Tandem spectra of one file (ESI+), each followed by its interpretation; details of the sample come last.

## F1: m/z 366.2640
mz: 289.179, int: 1000 (C18H25O3+)
mz: 81.070, int: 779 (C6H9+)
mz: 95.085, int: 713 (C7H11+)
mz: 349.312, int: 464
mz: 265.141, int: 436
mz: 107.086, int: 424 (C8H11+)
mz: 93.070, int: 392 (C7H9+)
mz: 121.101, int: 357 (C9H13+)
mz: 67.055, int: 342 (C5H7+)
mz: 109.101, int: 332 (C8H13+)
mz: 57.070, int: 325 (C4H9+)
mz: 119.086, int: 318 (C9H11+)
mz: 69.070, int: 313 (C5H9+)
mz: 131.086, int: 286 (C10H11+)
mz: 133.101, int: 278 (C10H13+)
mz: 135.117, int: 159 (C10H15+)
mz: 105.070, int: 142 (C8H9+)
mz: 57.034, int: 138 (C3H5O+)
mz: 55.055, int: 135 (C4H7+)
mz: 83.086, int: 129 (C6H11+)
mz: 129.070, int: 126 (C10H9+)
mz: 271.170, int: 121 (C18H23O2+)
mz: 91.055, int: 120 (C7H7+)
mz: 97.065, int: 117 (C6H9O+)
mz: 127.112, int: 113 (C8H15O+)
mz: 149.096, int: 108 (C10H13O+)
mz: 233.155, int: 107
mz: 123.081, int: 106 (C8H11O+)
mz: 79.055, int: 104 (C6H7+)
mz: 147.117, int: 103 (C11H15+)
mz: 235.131, int: 101
mz: 145.101, int: 100 (C11H13+)
mz: 149.132, int: 99 (C11H17+)
mz: 173.132, int: 98 (C13H17+)
mz: 137.096, int: 94 (C9H13O+)
mz: 109.065, int: 92 (C7H9O+)
Result: C21H36NO4+; most likely C21H32O4 as [M+NH4]+. No structure assigned. Observed at 249 s.

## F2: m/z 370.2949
mz: 285.039, int: 1000
mz: 89.060, int: 496
mz: 81.070, int: 409 (C6H9+)
mz: 311.030, int: 396
mz: 339.050, int: 379
mz: 303.049, int: 355
mz: 95.086, int: 322 (C7H11+)
mz: 307.226, int: 288 (C19H31O3+)
mz: 275.201, int: 251 (C18H27O2+)
mz: 67.054, int: 246 (C5H7+)
mz: 93.070, int: 243 (C7H9+)
mz: 291.004, int: 232
mz: 71.086, int: 229 (C5H11+)
mz: 109.101, int: 195 (C8H13+)
mz: 119.086, int: 182 (C9H11+)
mz: 133.086, int: 174
mz: 107.086, int: 172 (C8H11+)
mz: 79.054, int: 167 (C6H7+)
mz: 121.101, int: 153 (C9H13+)
mz: 147.117, int: 133 (C11H15+)
mz: 87.044, int: 132 (C4H7O2+)
mz: 179.143, int: 95 (C12H19O+)
mz: 99.080, int: 94 (C6H11O+)
mz: 133.101, int: 94 (C10H13+)
mz: 69.070, int: 94 (C5H9+)
mz: 137.096, int: 93 (C9H13O+)
mz: 97.065, int: 92 (C6H9O+)
mz: 85.065, int: 89 (C5H9O+)
mz: 125.096, int: 88 (C8H13O+)
mz: 57.070, int: 85 (C4H9+)
mz: 351.251, int: 82
mz: 131.086, int: 80 (C10H11+)
mz: 145.101, int: 78 (C11H13+)
mz: 91.054, int: 77 (C7H7+)
mz: 203.128, int: 72 (C10H19O4+)
mz: 105.069, int: 70 (C8H9+)
Result: C21H40NO4+; most likely C21H36O4 as [M+NH4]+. No structure assigned. Observed at 249 s.

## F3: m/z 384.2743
mz: 347.219, int: 1000
mz: 81.070, int: 864 (C6H9+)
mz: 95.085, int: 827 (C7H11+)
mz: 349.236, int: 603 (C21H33O4+)
mz: 257.118, int: 589
mz: 107.085, int: 519 (C8H11+)
mz: 121.101, int: 497 (C9H13+)
mz: 67.055, int: 484 (C5H7+)
mz: 109.101, int: 481 (C8H13+)
mz: 343.188, int: 435
mz: 133.101, int: 420 (C10H13+)
mz: 348.223, int: 389
mz: 93.070, int: 377 (C7H9+)
mz: 59.061, int: 360
mz: 79.054, int: 344 (C6H7+)
mz: 83.086, int: 333 (C6H11+)
mz: 69.070, int: 321 (C5H9+)
mz: 57.070, int: 312 (C4H9+)
mz: 277.215, int: 311 (C18H29O2+)
mz: 135.117, int: 308 (C10H15+)
mz: 97.065, int: 296 (C6H9O+)
mz: 285.040, int: 277
mz: 83.049, int: 269 (C5H7O+)
mz: 145.102, int: 269 (C11H13+)
mz: 349.310, int: 258
mz: 346.207, int: 256
mz: 151.112, int: 243 (C10H15O+)
mz: 119.086, int: 237 (C9H11+)
mz: 147.117, int: 224 (C11H15+)
mz: 111.081, int: 223 (C7H11O+)
mz: 105.070, int: 216 (C8H9+)
mz: 71.086, int: 215 (C5H11+)
mz: 307.154, int: 214
mz: 345.204, int: 206
mz: 55.055, int: 205 (C4H7+)
mz: 91.054, int: 197 (C7H7+)
Result: Ion formula probably C21H38NO5+. Observed at 249 s.

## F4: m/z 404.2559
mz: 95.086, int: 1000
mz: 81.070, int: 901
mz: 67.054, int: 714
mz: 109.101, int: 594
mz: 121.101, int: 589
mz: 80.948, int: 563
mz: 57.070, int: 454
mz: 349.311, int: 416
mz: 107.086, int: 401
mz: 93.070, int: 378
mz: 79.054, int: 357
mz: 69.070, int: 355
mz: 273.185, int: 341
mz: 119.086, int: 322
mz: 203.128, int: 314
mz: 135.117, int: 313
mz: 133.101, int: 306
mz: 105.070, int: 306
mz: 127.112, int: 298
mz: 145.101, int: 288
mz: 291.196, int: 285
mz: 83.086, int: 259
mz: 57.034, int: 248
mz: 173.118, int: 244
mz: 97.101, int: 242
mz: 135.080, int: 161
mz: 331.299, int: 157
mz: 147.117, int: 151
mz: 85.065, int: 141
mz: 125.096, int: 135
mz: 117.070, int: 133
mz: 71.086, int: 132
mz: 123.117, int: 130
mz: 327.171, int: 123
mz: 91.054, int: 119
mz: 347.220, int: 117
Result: Low-mass fragments fit 173.118 C9H17O3+, 147.117 C11H15+, 145.101 C11H13+, 135.117 C10H15+, 133.101 C10H13+, 123.117 C9H15+, 121.101 C9H13+, 119.086 C9H11+, 117.070 C9H9+, 109.101 C8H13+, 107.086 C8H11+, 105.070 C8H9+, 97.101 C7H13+, 95.086 C7H11+, 93.070 C7H9+, 91.054 C7H7+, 83.086 C6H11+, 81.070 C6H9+, 79.054 C6H7+, 71.086 C5H11+, 69.070 C5H9+, 67.054 C5H7+, 57.070 C4H9+, 57.034 C3H5O+. No formula scored well. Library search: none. Observed at 251 s.

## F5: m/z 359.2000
mz: 273.184, int: 1000 (C18H25O2+)
mz: 109.065, int: 717 (C7H9O+)
mz: 81.070, int: 684 (C6H9+)
mz: 291.195, int: 581 (C18H27O3+)
mz: 57.034, int: 573 (C3H5O+)
mz: 125.096, int: 571 (C8H13O+)
mz: 93.070, int: 527 (C7H9+)
mz: 119.086, int: 512 (C9H11+)
mz: 107.086, int: 479 (C8H11+)
mz: 135.080, int: 448 (C9H11O+)
mz: 121.101, int: 390 (C9H13+)
mz: 131.086, int: 389 (C10H11+)
mz: 145.101, int: 389 (C11H13+)
mz: 95.085, int: 383 (C7H11+)
mz: 97.101, int: 349 (C7H13+)
mz: 67.055, int: 349 (C5H7+)
mz: 217.159, int: 336 (C15H21O+)
mz: 79.054, int: 334 (C6H7+)
mz: 91.054, int: 307 (C7H7+)
mz: 83.086, int: 299 (C6H11+)
mz: 133.101, int: 298 (C10H13+)
mz: 105.070, int: 292 (C8H9+)
mz: 157.101, int: 291 (C12H13+)
mz: 117.070, int: 281 (C9H9+)
mz: 109.101, int: 256 (C8H13+)
mz: 147.081, int: 242 (C10H11O+)
mz: 149.096, int: 239 (C10H13O+)
mz: 55.055, int: 232 (C4H7+)
mz: 161.096, int: 219 (C11H13O+)
mz: 69.070, int: 212 (C5H9+)
mz: 171.117, int: 203 (C13H15+)
mz: 199.149, int: 202 (C15H19+)
mz: 159.117, int: 199 (C12H15+)
mz: 123.080, int: 196 (C8H11O+)
mz: 111.080, int: 193 (C7H11O+)
mz: 173.117, int: 182 (C9H17O3+)
Result: Ion formula probably C20H32KO3+. A better scan would help confirm this. Observed at 252 s.

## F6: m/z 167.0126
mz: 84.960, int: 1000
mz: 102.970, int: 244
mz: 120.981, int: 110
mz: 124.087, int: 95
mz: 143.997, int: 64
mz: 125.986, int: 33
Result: Likely inorganic or metal-containing ion. Observed at 257 s.

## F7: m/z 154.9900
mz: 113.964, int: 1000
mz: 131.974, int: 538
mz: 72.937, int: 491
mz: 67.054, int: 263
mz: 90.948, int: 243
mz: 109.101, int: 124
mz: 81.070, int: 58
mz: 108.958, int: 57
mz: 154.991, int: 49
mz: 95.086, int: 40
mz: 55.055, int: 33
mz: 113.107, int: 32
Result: Likely inorganic or metal-containing ion. Observed at 262 s.

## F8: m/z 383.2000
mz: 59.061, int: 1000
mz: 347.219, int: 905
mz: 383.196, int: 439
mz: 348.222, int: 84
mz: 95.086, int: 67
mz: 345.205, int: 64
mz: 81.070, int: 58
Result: Low-mass fragments fit 95.086 C7H11+, 81.070 C6H9+, 59.061 C2H7N2+. No formula scored well. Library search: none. Observed at 263 s.

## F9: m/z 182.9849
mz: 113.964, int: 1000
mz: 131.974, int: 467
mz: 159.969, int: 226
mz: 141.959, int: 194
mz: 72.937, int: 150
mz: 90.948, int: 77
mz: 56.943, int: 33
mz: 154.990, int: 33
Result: Likely inorganic or metal-containing ion. Observed at 264 s.

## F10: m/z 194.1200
mz: 194.117, int: 1000 (C11H16NO2+ precursor)
mz: 135.044, int: 513 (C8H7O2+)
mz: 58.066, int: 188 (C3H8N+)
mz: 89.060, int: 78
mz: 107.049, int: 29 (C7H7O+)
mz: 179.106, int: 20
mz: 136.047, int: 19
mz: 133.086, int: 17
Result: C11H16NO2+; most likely C11H15NO2 as [M+H]+. No structure assigned. Observed at 270 s.
Possible structures for C11H15NO2 [M+H]+ (probability): Butyl 4-aminobenzoate, CCCCOC(=O)c1ccc(N)cc1 (0.20); pentyl pyridine-4-carboxylate, CCCCCOC(=O)c1ccncc1 (0.04); other (0.76)

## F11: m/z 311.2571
mz: 71.086, int: 1000 (C5H11+)
mz: 99.080, int: 928 (C6H11O+)
mz: 81.070, int: 797 (C6H9+)
mz: 279.231, int: 795 (C18H31O2+)
mz: 95.086, int: 700 (C7H11+)
mz: 67.055, int: 496 (C5H7+)
mz: 109.101, int: 414 (C8H13+)
mz: 147.117, int: 403 (C11H15+)
mz: 261.221, int: 294 (C18H29O+)
mz: 93.070, int: 286 (C7H9+)
mz: 69.070, int: 281 (C5H9+)
mz: 97.101, int: 273 (C7H13+)
mz: 107.086, int: 272 (C8H11+)
mz: 121.101, int: 265 (C9H13+)
mz: 163.148, int: 227 (C12H19+)
mz: 135.117, int: 214 (C10H15+)
mz: 123.117, int: 200 (C9H15+)
mz: 83.086, int: 191 (C6H11+)
mz: 125.096, int: 184 (C8H13O+)
mz: 243.211, int: 168 (C18H27+)
mz: 173.132, int: 161
mz: 137.133, int: 160 (C10H17+)
mz: 79.054, int: 156 (C6H7+)
mz: 55.055, int: 151 (C4H7+)
mz: 165.128, int: 133 (C11H17O+)
mz: 89.060, int: 128
mz: 119.085, int: 122 (C9H11+)
mz: 131.086, int: 118 (C10H11+)
mz: 73.028, int: 112 (C3H5O2+)
mz: 311.258, int: 111 (C19H35O3+ precursor)
mz: 163.112, int: 110 (C11H15O+)
mz: 105.070, int: 109 (C8H9+)
mz: 278.218, int: 106
mz: 149.132, int: 105 (C11H17+)
mz: 181.158, int: 102 (C12H21O+)
mz: 133.101, int: 91 (C10H13+)
Result: Tentatively the lipid FA 18:2;O methyl ester (C19H34O3, [M+H]+). Observed at 271 s.

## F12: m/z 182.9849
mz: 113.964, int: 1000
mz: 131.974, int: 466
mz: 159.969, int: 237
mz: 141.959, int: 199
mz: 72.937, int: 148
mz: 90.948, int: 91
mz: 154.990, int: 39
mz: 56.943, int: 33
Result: Likely inorganic or metal-containing ion. Observed at 277 s.

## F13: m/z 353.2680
mz: 81.070, int: 1000 (C6H9+)
mz: 95.086, int: 949 (C7H11+)
mz: 321.205, int: 816
mz: 93.070, int: 669 (C7H9+)
mz: 135.117, int: 608 (C10H15+)
mz: 67.055, int: 604 (C5H7+)
mz: 261.222, int: 562 (C18H29O+)
mz: 121.101, int: 558 (C9H13+)
mz: 107.086, int: 526 (C8H11+)
mz: 109.101, int: 524 (C8H13+)
mz: 303.232, int: 492 (C20H31O2+)
mz: 289.179, int: 369
mz: 163.076, int: 367 (C10H11O2+)
mz: 69.070, int: 328 (C5H9+)
mz: 91.054, int: 325 (C7H7+)
mz: 57.070, int: 313 (C4H9+)
mz: 79.054, int: 305 (C6H7+)
mz: 145.101, int: 292 (C11H13+)
mz: 147.117, int: 288 (C11H15+)
mz: 243.211, int: 286 (C18H27+)
mz: 119.086, int: 278 (C9H11+)
mz: 131.086, int: 271 (C10H11+)
mz: 149.132, int: 269 (C11H17+)
mz: 71.086, int: 267 (C5H11+)
mz: 85.065, int: 262 (C5H9O+)
mz: 173.132, int: 255 (C13H17+)
mz: 97.101, int: 254 (C7H13+)
mz: 99.081, int: 243 (C6H11O+)
mz: 83.086, int: 237 (C6H11+)
mz: 133.102, int: 233 (C10H13+)
mz: 125.096, int: 228 (C8H13O+)
mz: 105.070, int: 221 (C8H9+)
mz: 123.117, int: 212 (C9H15+)
mz: 161.133, int: 212 (C12H17+)
mz: 85.102, int: 208 (C6H13+)
mz: 163.149, int: 200 (C12H19+)
Result: Tentatively the lipid MG 18:3 (C21H36O4, [M+H]+). Observed at 278 s.

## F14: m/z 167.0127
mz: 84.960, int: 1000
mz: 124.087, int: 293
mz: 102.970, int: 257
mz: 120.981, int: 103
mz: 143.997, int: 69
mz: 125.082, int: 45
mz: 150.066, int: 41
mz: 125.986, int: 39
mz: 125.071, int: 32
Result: Likely calcium adduct ion: CaC5H7N2O2+. Observed at 282 s.

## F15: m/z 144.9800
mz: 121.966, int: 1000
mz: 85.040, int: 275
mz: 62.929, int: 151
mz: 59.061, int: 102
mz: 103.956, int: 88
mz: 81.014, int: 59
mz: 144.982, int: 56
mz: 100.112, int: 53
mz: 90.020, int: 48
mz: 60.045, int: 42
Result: No formula scored well. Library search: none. Observed at 288 s.

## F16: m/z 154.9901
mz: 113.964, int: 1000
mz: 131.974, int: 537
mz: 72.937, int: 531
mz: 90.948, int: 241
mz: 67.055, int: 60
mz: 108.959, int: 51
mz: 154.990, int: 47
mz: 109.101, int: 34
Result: Likely inorganic or metal-containing ion. Observed at 291 s.

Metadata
Source given for the study: environmental samples
Instrument: Q Exactive
Preparation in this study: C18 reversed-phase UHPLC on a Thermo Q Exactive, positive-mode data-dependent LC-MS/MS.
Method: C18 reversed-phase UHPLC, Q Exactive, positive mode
Dataset: EMP 500 Metabolomics
